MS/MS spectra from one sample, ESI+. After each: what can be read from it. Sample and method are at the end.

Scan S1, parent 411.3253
m=57.0706 i=13 C4H9+
m=59.0499 i=16 C3H7O+
m=81.0705 i=13 C6H9+
m=95.0858 i=17 C7H11+
m=101.0602 i=13 C5H9O2+
m=109.1014 i=26 C8H13+
m=121.1016 i=12 C9H13+
m=123.1172 i=13 C9H15+
m=169.1011 i=12 C13H13+
m=171.1169 i=30 C13H15+
m=203.1792 i=15 C15H23+
m=271.2268 i=100
m=393.3148 i=41 C28H41O+ (loss of H2O)
m=411.3273 i=83 precursor
Which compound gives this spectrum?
Best ion formula, uncertain: C28H43O2+. Estimated probability 0.86. Observed at 12.1 min.

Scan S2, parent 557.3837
m=59.0499 i=100 C3H7O+
m=85.0289 i=12 C4H5O2+
m=87.0446 i=7 C4H7O2+
m=95.0860 i=25 C7H11+
m=101.0602 i=22 C5H9O2+
m=117.0912 i=38 C6H13O2+
m=127.0393 i=9 C6H7O3+
m=163.1478 i=8 C12H19+
m=175.1330 i=10 C9H19O3+
m=215.1791 i=7 C16H23+
m=377.3199 i=53 C28H41+ (loss of C6H12O6)
m=395.3301 i=12
m=499.2468 i=8
m=557.3817 i=42 precursor
Annotation?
Best ion formula, uncertain: C34H53O6+. Estimated probability 0.65. Observed at 12.2 min.

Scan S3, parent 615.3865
m=59.0499 i=24 C3H7O+
m=89.0600 i=2
m=100.1060 i=2
m=101.0600 i=4 C5H9O2+
m=117.0912 i=4 C6H13O2+
m=146.1833 i=2
m=156.0496 i=2
m=346.8288 i=2
m=509.1511 i=2
m=597.3786 i=3 C34H54NaO7+ (loss of H2O)
m=615.3867 i=100 precursor
Identity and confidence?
Best ion formula, uncertain: C34H56NaO8+. Estimated probability 0.66. Observed at 12.2 min.

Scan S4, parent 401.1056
m=69.0704 i=14 C5H9+
m=127.0326 i=86 C5H7N2S+
m=156.0587 i=9 C6H10N3S+
m=168.0766 i=100 C7H10N3O2+
m=170.0922 i=14 C7H12N3O2+
m=181.0861 i=9 C10H13O3+
m=201.0571 i=28 C7H11N3O2S+•
m=202.0646 i=54 C7H12N3O2S+ (loss of C7H9N3O2S)
m=219.1752 i=10
m=234.0361 i=27
m=301.1252 i=11
m=357.1393 i=51
m=383.1569 i=15
m=401.1010 i=54
Annotation?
Best ion formula, uncertain: C14H21N6O4S2+. Estimated probability 0.54. Observed at 12.2 min.
Chance of each structure for C14H20N6O4S2 [M+H]+: ovothiol A disulfide, Cn1cnc(SSc2ncn(C)c2CC(N)C(=O)O)c1CC(N)C(=O)O: 45%; other: 55%

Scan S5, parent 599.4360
m=57.0342 i=4 C3H5O+
m=59.0499 i=100 C3H7O+
m=101.0601 i=19 C5H9O2+
m=115.0757 i=3
m=117.0912 i=18 C6H13O2+
m=465.2981 i=3
What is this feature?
Tentatively CC(O)COC(C)COC(C)COC(C)COC(C)COCC(C)OCC(C)OCC(C)OCC(C)OCC(C)O or a related isomer (C30H62O11, [M+H]+). Class: Organooxygen compounds. Estimated probability 0.52. Observed at 12.2 min.
Chance of each structure for C30H62O11 [M+H]+: PPG (10), CC(O)COC(C)COC(C)COC(C)COC(C)COC(C)COC(C)COC(C)COC(C)COC(C)CO: 30%; CC(O)COC(C)COC(C)COC(C)COC(C)COCC(C)OCC(C)OCC(C)OCC(C)OCC(C)O: 13%; other: 57%

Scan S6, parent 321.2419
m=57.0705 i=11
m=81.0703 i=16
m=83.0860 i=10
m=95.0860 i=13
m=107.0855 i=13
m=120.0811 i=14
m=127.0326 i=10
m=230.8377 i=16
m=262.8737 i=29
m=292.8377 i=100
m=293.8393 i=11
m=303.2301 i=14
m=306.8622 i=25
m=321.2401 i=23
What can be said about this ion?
Fragments with one fitting formula: 120.0811 C8H10N+, 107.0855 C8H11+, 95.0860 C7H11+, 83.0860 C6H11+, 81.0703 C6H9+, 57.0705 C4H9+. Observed at 12.2 min.

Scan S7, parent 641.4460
m=59.0498 i=16 C3H7O+
m=101.0600 i=100 C5H9O2+
What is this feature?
Best ion formula, uncertain: C32H65O12+. Estimated probability 0.70. Observed at 12.3 min.
Chance of each structure for C32H64O12 [M+H]+: CCCCCCCCCOCCOCCOCCOCCOCCOCCOCCOCCOCCOCCOCC1CO1: 37%; other: 63%

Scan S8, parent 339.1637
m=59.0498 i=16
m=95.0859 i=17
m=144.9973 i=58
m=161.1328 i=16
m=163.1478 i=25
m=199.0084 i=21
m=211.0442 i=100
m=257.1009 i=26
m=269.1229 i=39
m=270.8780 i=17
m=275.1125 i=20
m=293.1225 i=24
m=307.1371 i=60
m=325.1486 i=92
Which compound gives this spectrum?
Precursor loses C2H6O to 293.1225. Fragments with one fitting formula: 161.1328 C12H17+, 95.0859 C7H11+, 59.0498 C3H7O+. Observed at 12.3 min.

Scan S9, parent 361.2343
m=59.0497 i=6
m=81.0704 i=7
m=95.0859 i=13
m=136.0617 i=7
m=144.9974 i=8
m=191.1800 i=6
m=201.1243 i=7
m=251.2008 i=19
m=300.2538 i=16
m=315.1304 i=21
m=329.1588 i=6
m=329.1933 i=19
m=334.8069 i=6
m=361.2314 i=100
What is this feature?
Fragments with one fitting formula: 95.0859 C7H11+, 81.0704 C6H9+, 59.0497 C3H7O+. Observed at 12.4 min.

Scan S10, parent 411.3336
m=59.0498 i=5 C3H7O+
m=70.0658 i=7 C4H8N+
m=101.0600 i=5 C5H9O2+
m=109.1013 i=12 C8H13+
m=112.0870 i=5 C5H10N3+
m=115.0866 i=6 C5H11N2O+
m=116.0707 i=5 C5H10NO2+
m=158.0923 i=19 C6H12N3O2+
m=175.1191 i=16 C6H15N4O2+
m=271.2266 i=24 C16H31O3+ (loss of C6H12N4)
m=351.3013 i=4 C21H39N2O2+ (loss of CH4N2O)
m=352.2835 i=9 C19H36N4O2+•
m=394.3065 i=17 C22H40N3O3+ (loss of NH3)
m=411.3322 i=100 precursor
What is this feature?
Tentatively the lipid FA 16:1 amide of arginine (C22H42N4O3, [M+H]+). Estimated probability 0.60. Observed at 12.4 min.

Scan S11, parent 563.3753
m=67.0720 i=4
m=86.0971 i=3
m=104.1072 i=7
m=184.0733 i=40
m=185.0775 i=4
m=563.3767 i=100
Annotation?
Fragments with one fitting formula: 104.1072 C5H14NO+, 86.0971 C5H12N+. Often a marker: 104.1072 (choline); isomers are possible. Observed at 12.4 min.

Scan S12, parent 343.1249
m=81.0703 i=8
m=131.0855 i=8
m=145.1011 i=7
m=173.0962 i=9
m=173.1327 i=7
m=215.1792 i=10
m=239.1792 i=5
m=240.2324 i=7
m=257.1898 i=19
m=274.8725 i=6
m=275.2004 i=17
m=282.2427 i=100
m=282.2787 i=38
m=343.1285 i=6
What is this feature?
Fragments with one fitting formula: 145.1011 C11H13+, 131.0855 C10H11+, 81.0703 C6H9+. Observed at 12.5 min.

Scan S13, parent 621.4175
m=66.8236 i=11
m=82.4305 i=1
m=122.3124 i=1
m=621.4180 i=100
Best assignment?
The ion is C30H62NaO11+. This ion alone may not settle the call. Observed at 12.5 min.

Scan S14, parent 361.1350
m=57.0706 i=46 C4H9+
m=81.0704 i=79 C6H9+
m=95.0859 i=78 C7H11+
m=109.1015 i=51 C8H13+
m=144.9976 i=49
m=191.1790 i=45 C14H23+ (loss of C2H3ClN2O3S)
m=211.0444 i=53
m=251.2014 i=59
m=257.1900 i=54
m=275.2006 i=47
m=300.2523 i=100
m=315.1309 i=70 C15H24ClN2OS+ (loss of CH2O2)
m=329.1934 i=71
m=343.1249 i=75 C16H24ClN2O2S+ (loss of H2O)
Annotation?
Best ion formula, uncertain: C16H26ClN2O3S+. Estimated probability 0.58. Observed at 12.5 min.
Chance of each structure for C16H25ClN2O3S [M+H]+: CC1(C)CC(O)CC(C)(CNc2ccc(Cl)c(S(N)(=O)=O)c2)C1: 19%; CC1(C)CC(O)CC(C)(CNc2cc(Cl)cc(S(N)(=O)=O)c2)C1: 12%; COc1ccc(Cl)cc1S(=O)(=O)NC1CC(C)(C)NC(C)(C)C1: 6%; other: 63%

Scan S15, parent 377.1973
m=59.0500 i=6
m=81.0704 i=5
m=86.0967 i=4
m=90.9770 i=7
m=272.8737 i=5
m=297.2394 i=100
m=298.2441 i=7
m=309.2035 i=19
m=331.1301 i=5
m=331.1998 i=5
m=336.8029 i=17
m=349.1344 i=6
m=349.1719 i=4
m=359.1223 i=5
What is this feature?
Fragments with one fitting formula: 81.0704 C6H9+, 59.0500 C3H7O+. Observed at 12.5 min.

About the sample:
Source: Bathymodiolus azoricus
Instrument: Q Exactive
Preparation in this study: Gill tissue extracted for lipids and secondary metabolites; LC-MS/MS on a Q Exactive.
Run details: material: gill tissue
Project: Bathymodiolus comp
Keywords: metabolomics
